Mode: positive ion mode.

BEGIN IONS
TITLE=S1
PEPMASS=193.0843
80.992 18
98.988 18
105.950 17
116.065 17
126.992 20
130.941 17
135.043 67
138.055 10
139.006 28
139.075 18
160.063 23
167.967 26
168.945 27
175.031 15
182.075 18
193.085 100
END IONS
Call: Tentative composition C9H14NaO3+. Another ion of the same compound would help confirm this. Elutes at 3.1 min.

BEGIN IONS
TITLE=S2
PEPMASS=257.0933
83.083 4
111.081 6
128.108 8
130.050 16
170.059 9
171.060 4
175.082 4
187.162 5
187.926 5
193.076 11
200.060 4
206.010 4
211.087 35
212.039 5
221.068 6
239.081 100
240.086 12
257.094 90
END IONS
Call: Ion C14H13N2O3+, likely [M+H]+ of C14H12N2O3; structure open. This scan alone may not settle the call. (p = 0.82). Elutes at 3.1 min.
Peak assignments: 130.050 = C5H8NO3+; 193.076 = C13H9N2+ (loss of CH2O2 + H2O); 211.087 = C13H11N2O+ (loss of CH2O2); 239.081 = C14H11N2O2+ (loss of H2O); 257.094 = C14H13N2O3+ precursor

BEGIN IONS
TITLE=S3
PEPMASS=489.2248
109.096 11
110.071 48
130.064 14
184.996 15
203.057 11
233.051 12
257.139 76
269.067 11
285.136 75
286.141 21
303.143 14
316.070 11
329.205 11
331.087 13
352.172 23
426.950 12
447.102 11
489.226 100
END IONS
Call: Tentative composition C26H29N6O4+. Elutes at 3.1 min.

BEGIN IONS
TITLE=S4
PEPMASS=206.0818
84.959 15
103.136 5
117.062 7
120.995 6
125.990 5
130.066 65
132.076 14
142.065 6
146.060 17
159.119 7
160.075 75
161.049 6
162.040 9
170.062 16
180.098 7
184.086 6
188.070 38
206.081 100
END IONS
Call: [M+H]+ of C11H11NO3, probably Indolelactic acid, O=C(O)C(O)Cc1c[nH]c2ccccc12. Likely class: Indoles and derivatives. This scan alone may not settle the call. (p = 0.83). Elutes at 3.1 min.
Peak assignments: 130.066 = C9H8N+ indolylmethyl (quinolinium); 142.065 = C10H8N+ (loss of CH2O2 + H2O); 146.060 = C9H8NO+ (loss of C2H4O2); 160.075 = C10H10NO+ (loss of CH2O2); 188.070 = C11H10NO2+ (loss of H2O); 206.081 = C11H12NO3+ precursor
Candidates for C11H11NO3 [M+H]+, with the chance of each: Indolelactic acid, O=C(O)C(O)Cc1c[nH]c2ccccc12, p=0.83; none of these, p=0.17

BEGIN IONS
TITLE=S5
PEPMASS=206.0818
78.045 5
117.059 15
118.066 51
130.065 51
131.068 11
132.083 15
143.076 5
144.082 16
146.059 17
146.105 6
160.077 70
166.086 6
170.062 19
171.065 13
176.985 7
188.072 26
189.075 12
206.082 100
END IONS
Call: [M+H]+ of C11H11NO3; probably Indolelactic acid, O=C(O)C(O)Cc1c[nH]c2ccccc12 or a near isomer. Likely class: Indoles and derivatives. (p = 0.84). Elutes at 3.1 min.
Peak assignments: 117.059 = C8H7N+•; 118.066 = C8H8N+ (loss of C3H4O3); 130.065 = C9H8N+ (loss of C2H4O3); 160.077 = C10H10NO+ (loss of CH2O2); 206.082 = C11H12NO3+ precursor
Candidates for C11H11NO3 [M+H]+, with the chance of each: Indolelactic acid, O=C(O)C(O)Cc1c[nH]c2ccccc12, p=0.46; none of these, p=0.54

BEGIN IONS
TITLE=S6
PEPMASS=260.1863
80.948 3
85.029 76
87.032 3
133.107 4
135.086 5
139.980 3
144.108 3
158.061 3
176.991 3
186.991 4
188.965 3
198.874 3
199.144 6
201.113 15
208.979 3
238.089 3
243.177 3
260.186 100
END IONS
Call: Tentative composition C13H26NO4+. Likely class: Fatty Acyls. (p = 0.80). Elutes at 3.2 min.
Peak assignments: 85.029 = C4H5O2+; 201.113 = C10H17O4+ (loss of C3H9N); 260.186 = C13H26NO4+ precursor

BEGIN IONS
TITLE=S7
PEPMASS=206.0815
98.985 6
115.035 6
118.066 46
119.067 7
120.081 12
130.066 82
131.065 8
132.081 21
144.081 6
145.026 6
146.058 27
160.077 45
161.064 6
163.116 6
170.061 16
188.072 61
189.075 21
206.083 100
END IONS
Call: [M+H]+ of C11H11NO3, probably Indolelactic acid, O=C(O)C(O)Cc1c[nH]c2ccccc12. Likely class: Indoles and derivatives. This scan alone may not settle the call. (p = 0.83). Elutes at 3.2 min.
Peak assignments: 118.066 = C8H8N+ (*c1c[nH]c2ccccc12); 120.081 = C8H10N+ (loss of C3H2O3); 130.066 = C9H8N+ indolylmethyl (quinolinium); 132.081 = C9H10N+ (*Cc1c[nH]c2ccccc12); 144.081 = C10H10N+ (loss of CH2O3); 170.061 = C11H8NO+ (loss of 2 H2O); 206.083 = C11H12NO3+ precursor
Candidates for C11H11NO3 [M+H]+, with the chance of each: Indolelactic acid, O=C(O)C(O)Cc1c[nH]c2ccccc12, p=0.83; none of these, p=0.17

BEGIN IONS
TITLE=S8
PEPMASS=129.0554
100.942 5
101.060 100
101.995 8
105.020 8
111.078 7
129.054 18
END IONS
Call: Tentative composition C6H9O3+. This scan alone may not settle the call. (p = 0.88). Elutes at 3.2 min.
Peak assignments: 101.060 = C5H9O2+ (loss of CO); 129.054 = C6H9O3+ precursor
Candidates for C6H8O3 [M+H]+, with the chance of each: Furaneol, CC1=C(O)C(=O)C(C)O1, p=0.12; 5-hydroxy-3,4-dimethyl-3H-furan-2-one, CC1=C(O)OC(=O)C1C, p=0.04; 3-ethenyl-1,4-dioxan-2-one, C=CC1OCCOC1=O, p=0.03; none of these, p=0.81

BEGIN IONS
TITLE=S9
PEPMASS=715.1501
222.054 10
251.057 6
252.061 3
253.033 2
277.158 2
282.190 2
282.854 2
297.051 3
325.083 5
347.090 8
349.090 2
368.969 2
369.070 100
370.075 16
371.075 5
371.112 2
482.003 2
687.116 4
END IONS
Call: Ion C32H28N4NaO14+, likely [2M+Na]+ of C16H14N2O7; structure open. Another ion of the same compound would help confirm this. (p = 0.71). Elutes at 3.2 min.
Peak assignments: 251.057 = C13H7N4O2+

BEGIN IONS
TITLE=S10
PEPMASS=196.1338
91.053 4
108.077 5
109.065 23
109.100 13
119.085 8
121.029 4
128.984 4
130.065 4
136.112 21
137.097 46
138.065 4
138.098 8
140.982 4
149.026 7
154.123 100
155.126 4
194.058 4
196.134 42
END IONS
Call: Ion formula C11H18NO2+; adduct and structure open. This scan alone may not settle the call. (p = 0.97). Elutes at 3.3 min.
Peak assignments: 109.065 = C7H9O+ (loss of C4H9NO); 119.085 = C9H11+ (loss of C2H7NO2); 130.065 = C9H8N+ (loss of C2H10O2); 136.112 = C9H14N+ (loss of C2H4O2); 137.097 = C9H13O+ (loss of C2H5NO); 154.123 = C9H16NO+ (loss of C2H2O); 196.134 = C11H18NO2+ precursor

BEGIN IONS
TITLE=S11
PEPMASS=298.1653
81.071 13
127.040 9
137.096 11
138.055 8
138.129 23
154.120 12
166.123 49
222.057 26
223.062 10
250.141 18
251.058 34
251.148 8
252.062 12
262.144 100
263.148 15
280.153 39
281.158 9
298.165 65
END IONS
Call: [M+H]+ of C15H23NO5, probably Streptovitacin A, CC1CC(C)(O)CC(C(O)CC2CC(=O)N=C(O)C2)C1=O. Elutes at 3.3 min.

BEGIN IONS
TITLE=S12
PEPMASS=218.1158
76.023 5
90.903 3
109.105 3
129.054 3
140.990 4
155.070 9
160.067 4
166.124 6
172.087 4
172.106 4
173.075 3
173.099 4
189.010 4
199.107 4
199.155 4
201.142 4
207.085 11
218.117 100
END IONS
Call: By mass alone: 172.087 C10H10N3+. No confident formula. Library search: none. Elutes at 3.3 min.

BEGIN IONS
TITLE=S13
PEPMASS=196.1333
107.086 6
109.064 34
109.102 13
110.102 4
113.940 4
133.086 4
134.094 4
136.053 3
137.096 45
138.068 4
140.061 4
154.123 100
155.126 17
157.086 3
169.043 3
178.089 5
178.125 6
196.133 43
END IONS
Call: Ion formula C11H18NO2+; adduct and structure open. This scan alone may not settle the call. (p = 0.97). Elutes at 3.3 min.
Peak assignments: 107.086 = C8H11+ (loss of C3H7NO2); 109.064 = C7H9O+ (loss of C4H9NO); 109.102 = C8H13+ (loss of C3H5NO2); 137.096 = C9H13O+ (loss of C2H5NO); 154.123 = C9H16NO+ (loss of C2H2O); 196.133 = C11H18NO2+ precursor

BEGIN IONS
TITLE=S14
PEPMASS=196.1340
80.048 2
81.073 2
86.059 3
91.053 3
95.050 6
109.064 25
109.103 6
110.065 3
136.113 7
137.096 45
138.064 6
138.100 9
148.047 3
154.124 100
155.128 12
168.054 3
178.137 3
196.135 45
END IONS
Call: Ion formula C11H18NO2+; adduct and structure open. This scan alone may not settle the call. (p = 0.97). Elutes at 3.3 min.
Peak assignments: 95.050 = C6H7O+; 136.113 = C9H14N+ (loss of C2H4O2); 137.096 = C9H13O+ (loss of C2H5NO); 154.124 = C9H16NO+ (loss of C2H2O); 196.135 = C11H18NO2+ precursor

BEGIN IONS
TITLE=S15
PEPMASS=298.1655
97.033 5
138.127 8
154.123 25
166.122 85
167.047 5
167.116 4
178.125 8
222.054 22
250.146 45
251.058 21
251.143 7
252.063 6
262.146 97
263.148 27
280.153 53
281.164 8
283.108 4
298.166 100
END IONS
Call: Ion formula C15H24NO5+; adduct and structure open. This scan alone may not settle the call. Elutes at 3.3 min.

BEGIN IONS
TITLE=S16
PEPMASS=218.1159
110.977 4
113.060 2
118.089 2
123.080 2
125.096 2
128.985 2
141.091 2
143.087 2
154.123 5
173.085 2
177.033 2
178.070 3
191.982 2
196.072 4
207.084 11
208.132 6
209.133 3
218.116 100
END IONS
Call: Tentative composition C11H17NNaO2+. Another ion of the same compound would help confirm this. Elutes at 3.3 min.

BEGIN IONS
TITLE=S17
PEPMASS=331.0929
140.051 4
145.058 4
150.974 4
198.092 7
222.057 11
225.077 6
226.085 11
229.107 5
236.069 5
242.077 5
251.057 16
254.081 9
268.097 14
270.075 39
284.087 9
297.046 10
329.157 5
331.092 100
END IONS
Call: Tentative composition C16H15N2O6+. Elutes at 3.3 min.

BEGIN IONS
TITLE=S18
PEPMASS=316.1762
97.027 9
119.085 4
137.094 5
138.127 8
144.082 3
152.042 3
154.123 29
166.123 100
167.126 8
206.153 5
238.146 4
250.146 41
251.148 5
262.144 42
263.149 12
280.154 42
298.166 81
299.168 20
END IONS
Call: Ion C15H26NO6+, likely [M+H]+ of C15H25NO6; structure open. (p = 0.85). Elutes at 3.3 min.
Peak assignments: 154.123 = C9H16NO+; 166.123 = C10H16NO+; 262.144 = C15H20NO3+ (loss of 3 H2O); 280.154 = C15H22NO4+ (loss of 2 H2O); 298.166 = C15H24NO5+ (loss of H2O)
Candidates for C15H25NO6 [M+H]+, with the chance of each: O=C(CN1CC2(CCCCC2)CC1=O)C(O)C(O)C(O)CO (in silico), p=0.15; none of these, p=0.85

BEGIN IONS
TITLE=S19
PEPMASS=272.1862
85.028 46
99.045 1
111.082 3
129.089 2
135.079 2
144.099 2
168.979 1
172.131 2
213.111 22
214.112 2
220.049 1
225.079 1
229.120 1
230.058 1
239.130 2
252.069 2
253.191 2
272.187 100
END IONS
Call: Ion formula C14H26NO4+; adduct and structure open. This scan alone may not settle the call. (p = 0.94). Elutes at 3.3 min.
Peak assignments: 85.028 = C4H5O2+; 272.187 = C14H26NO4+ precursor

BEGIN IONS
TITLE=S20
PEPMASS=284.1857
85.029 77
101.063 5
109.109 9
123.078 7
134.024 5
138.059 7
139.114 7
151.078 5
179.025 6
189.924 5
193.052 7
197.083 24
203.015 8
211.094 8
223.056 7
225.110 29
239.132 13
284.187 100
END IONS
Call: Ion formula C15H26NO4+; adduct and structure open. Elutes at 3.3 min.

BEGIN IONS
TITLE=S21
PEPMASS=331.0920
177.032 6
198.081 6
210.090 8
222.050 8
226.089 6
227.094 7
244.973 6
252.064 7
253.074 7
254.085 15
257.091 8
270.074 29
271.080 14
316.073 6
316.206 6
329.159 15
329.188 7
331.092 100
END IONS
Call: Neutral losses: C2H2O3 to 257.091. No confident formula. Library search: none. Elutes at 3.3 min.

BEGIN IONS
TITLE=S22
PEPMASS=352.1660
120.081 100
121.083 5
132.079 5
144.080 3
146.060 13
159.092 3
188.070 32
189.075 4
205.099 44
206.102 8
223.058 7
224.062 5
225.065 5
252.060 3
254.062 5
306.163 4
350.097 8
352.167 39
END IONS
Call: [M+H]+ of C20H21N3O3; a weak lead is H-phe-trp-oh, NC(Cc1ccccc1)C(=O)NC(Cc1c[nH]c2ccccc12)C(=O)O or something close to it. Likely class: Carboxylic acids and derivatives. (p = 0.64). Elutes at 3.3 min.
Peak assignments: 120.081 = C8H10N+; 146.060 = C9H8NO+; 188.070 = C11H10NO2+; 352.167 = C20H22N3O3+ precursor
Candidates for C20H21N3O3 [M+H]+, with the chance of each: H-phe-trp-oh, NC(Cc1ccccc1)C(=O)NC(Cc1c[nH]c2ccccc12)C(=O)O, p=0.64; none of these, p=0.36

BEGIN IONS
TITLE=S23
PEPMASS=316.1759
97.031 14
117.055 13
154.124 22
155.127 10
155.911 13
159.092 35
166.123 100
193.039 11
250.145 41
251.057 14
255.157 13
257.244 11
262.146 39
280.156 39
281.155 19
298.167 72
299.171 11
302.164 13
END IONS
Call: Tentative composition C15H26NO6+. (p = 0.80). Elutes at 3.4 min.
Peak assignments: 117.055 = C5H9O3+; 166.123 = C10H16NO+; 250.145 = C14H20NO3+ (loss of CH6O3); 280.156 = C15H22NO4+ (loss of 2 H2O); 298.167 = C15H24NO5+ (loss of H2O)

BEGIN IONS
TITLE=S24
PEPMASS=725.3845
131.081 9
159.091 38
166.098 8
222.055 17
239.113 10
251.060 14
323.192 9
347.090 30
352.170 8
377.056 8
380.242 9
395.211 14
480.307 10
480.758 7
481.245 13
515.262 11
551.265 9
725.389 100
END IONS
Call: By mass alone: 166.098 C8H12N3O+, 131.081 C5H11N2O2+. No confident formula. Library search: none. Elutes at 3.4 min.

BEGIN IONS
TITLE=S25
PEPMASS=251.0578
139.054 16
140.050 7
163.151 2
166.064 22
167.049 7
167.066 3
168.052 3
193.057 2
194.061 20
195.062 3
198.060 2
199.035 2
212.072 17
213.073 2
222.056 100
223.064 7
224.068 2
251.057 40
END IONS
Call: Tentative formulas, best first: C12H12ClN2O2+ (score 0.38, explains 51%). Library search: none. Elutes at 3.4 min.

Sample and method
Organism: Homo sapiens
Mass spectrometer: maXis 4G
Preparation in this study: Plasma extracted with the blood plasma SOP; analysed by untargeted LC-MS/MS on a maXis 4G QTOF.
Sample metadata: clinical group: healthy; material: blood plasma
Data set: Nobel twin study blood plasma
